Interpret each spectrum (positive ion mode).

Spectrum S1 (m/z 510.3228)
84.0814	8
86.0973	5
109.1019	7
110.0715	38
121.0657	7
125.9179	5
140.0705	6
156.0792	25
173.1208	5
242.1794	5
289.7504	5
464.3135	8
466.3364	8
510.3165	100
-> Fragments with one fitting formula: 121.0657 C8H9O+, 109.1019 C8H13+, 86.0973 C5H12N+, 84.0814 C5H10N+. Often a marker: 84.0814 (lysine or pipecolate immonium); isomers are possible. Observed at 3.4 min.

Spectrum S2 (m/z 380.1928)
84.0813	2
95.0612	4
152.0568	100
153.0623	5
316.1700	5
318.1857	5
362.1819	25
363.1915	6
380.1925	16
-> Ion formula probably C17H26N5O5+. Observed at 2.3 min.
Assigned peaks: 380.1925 = C17H26N5O5+ (precursor); 362.1819 = C17H24N5O4+ (loss of H2O); 152.0568 = C5H6N5O+; 95.0612 = C5H7N2+

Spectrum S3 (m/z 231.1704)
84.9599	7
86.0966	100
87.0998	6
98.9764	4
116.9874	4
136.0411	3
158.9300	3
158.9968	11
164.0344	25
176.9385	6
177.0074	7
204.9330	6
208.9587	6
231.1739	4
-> C11H23N2O3+; most likely C11H22N2O3 as [M+H]+. No structure assigned. Likely class: Carboxylic acids and derivatives. Observed at 0.7 min.
Structure candidates for C11H22N2O3 [M+H]+, most likely first: H-Ile-Val-OH, CCC(C)C(N)C(=O)NC(C(=O)O)C(C)C 0.13; Leucylvaline, CC(C)CC(N)C(=O)NC(C(=O)O)C(C)C 0.06; none of these 0.81
Assigned peaks: 86.0966 = C5H12N+ (loss of C6H11NO3)

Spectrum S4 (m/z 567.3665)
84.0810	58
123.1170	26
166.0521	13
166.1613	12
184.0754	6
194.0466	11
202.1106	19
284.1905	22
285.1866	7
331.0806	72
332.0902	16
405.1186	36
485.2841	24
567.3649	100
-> Fragments with one fitting formula: 123.1170 C9H15+, 84.0810 C5H10N+. Often a marker: 84.0810 (lysine or pipecolate immonium); isomers are possible. Observed at 3.0 min.

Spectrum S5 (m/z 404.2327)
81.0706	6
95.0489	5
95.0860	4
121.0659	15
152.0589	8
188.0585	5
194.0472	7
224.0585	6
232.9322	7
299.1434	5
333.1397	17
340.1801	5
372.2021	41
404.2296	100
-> Fragments with one fitting formula: 95.0860 C7H11+, 81.0706 C6H9+. Observed at 3.1 min.

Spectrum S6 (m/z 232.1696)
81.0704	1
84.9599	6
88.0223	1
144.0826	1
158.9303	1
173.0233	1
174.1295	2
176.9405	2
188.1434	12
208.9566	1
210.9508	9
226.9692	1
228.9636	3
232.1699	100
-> Ion formula probably C15H22NO+. Observed at 2.9 min.

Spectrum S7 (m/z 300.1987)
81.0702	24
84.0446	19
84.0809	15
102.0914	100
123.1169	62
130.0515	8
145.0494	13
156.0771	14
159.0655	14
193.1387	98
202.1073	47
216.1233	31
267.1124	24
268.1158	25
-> Fragments with one fitting formula: 123.1169 C9H15+, 84.0809 C5H10N+, 84.0446 C4H6NO+, 81.0702 C6H9+. Often a marker: 84.0809 (lysine or pipecolate immonium), 84.0446 (glutamate or glutamine fragment); isomers are possible. Observed at 2.3 min.

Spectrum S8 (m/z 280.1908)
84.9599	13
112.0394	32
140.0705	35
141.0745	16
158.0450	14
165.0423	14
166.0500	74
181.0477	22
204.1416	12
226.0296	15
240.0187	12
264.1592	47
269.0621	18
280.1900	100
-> Ion formula probably C16H26NO3+. Observed at 2.5 min.
Assigned peaks: 280.1900 = C16H26NO3+ (precursor); 264.1592 = C15H22NO3+ (loss of CH4); 166.0500 = C8H8NO3+ (loss of C8H18); 140.0705 = C7H10NO2+ (loss of C9H16O); 112.0394 = C5H6NO2+ (loss of C11H20O)

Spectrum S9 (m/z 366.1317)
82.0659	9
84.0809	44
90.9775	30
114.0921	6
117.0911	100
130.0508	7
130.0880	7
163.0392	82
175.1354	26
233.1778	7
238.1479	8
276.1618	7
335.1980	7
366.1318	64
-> [M+Na]+ of C19H21NO5, probably n-feruloyl-3-methoxytyramine, COc1cc(C=CC(=O)NCCc2ccc(O)c(OC)c2)ccc1O. Another ion of the same compound would help confirm this. Observed at 3.2 min.
Assigned peaks: 366.1318 = C19H21NNaO5+ (precursor); 175.1354 = C12H17N+•; 163.0392 = C9H7O3+ caffeoyl acylium; 130.0508 = C5H8NO3+; 117.0911 = C6H13O2+; 114.0921 = C6H12NO+; 84.0809 = C5H10N+; 82.0659 = C5H8N+

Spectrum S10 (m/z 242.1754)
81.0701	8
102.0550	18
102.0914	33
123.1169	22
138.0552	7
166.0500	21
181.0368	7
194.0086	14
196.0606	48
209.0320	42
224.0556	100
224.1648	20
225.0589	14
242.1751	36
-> Ion formula probably C13H24NO3+. Some main peaks are unassigned, so the spectrum may be mixed. Observed at 1.7 min.

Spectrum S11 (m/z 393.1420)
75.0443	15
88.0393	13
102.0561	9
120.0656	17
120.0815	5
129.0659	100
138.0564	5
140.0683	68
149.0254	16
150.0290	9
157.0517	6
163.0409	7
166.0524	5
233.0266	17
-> Fragments with one fitting formula: 150.0290 C6H4N3O2+, 129.0659 C5H9N2O2+, 120.0656 C4H10NO3+, 88.0393 C3H6NO2+, 75.0443 C3H7O2+. Observed at 0.5 min.

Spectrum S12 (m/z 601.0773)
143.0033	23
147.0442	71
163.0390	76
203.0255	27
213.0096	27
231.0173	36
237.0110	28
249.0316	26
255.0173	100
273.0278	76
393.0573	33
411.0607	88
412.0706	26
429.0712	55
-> Formula candidates: C23H25N2O13S2+, score 0.13. Observed at 1.7 min.

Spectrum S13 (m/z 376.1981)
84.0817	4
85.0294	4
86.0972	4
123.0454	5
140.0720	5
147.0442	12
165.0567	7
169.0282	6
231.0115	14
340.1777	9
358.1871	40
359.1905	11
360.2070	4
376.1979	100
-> Precursor loses H2O to 358.1871, 2 H2O to 340.1777. Fragments with one fitting formula: 86.0972 C5H12N+, 85.0294 C4H5O2+, 84.0817 C5H10N+. Observed at 2.3 min.

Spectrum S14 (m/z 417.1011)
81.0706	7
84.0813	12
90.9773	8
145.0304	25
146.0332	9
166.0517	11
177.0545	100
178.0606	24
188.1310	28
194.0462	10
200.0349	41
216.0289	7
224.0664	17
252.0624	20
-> Fragments with one fitting formula: 84.0813 C5H10N+, 81.0706 C6H9+. Observed at 2.6 min.

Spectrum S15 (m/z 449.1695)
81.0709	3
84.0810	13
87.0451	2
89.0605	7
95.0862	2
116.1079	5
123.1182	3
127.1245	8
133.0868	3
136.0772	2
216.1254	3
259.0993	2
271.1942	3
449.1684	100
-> [M+Na]+ of C23H26N2O6; best candidate, uncertain: COc1cc(C=CC(=O)NCCCNC(=O)C=Cc2ccc(O)c(OC)c2)ccc1O. Likely class: Cinnamic acids and derivatives. Another ion of the same compound would help confirm this. Observed at 3.1 min.
Assigned peaks: 449.1684 = C23H26N2NaO6+ (precursor); 259.0993 = C18H13NO+•; 216.1254 = C13H16N2O+•; 116.1079 = C6H14NO+; 95.0862 = C7H11+; 87.0451 = C4H7O2+; 84.0810 = C5H10N+; 81.0709 = C6H9+

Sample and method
Organism: Zea mays
Mass spectrometer: Q-Exactive
Preparation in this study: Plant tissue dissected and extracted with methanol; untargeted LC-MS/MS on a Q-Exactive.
Extract: methanol
Material: corn plant tissue
Treatment: untreated control
Dataset: Corn-Bacillus Interaction V
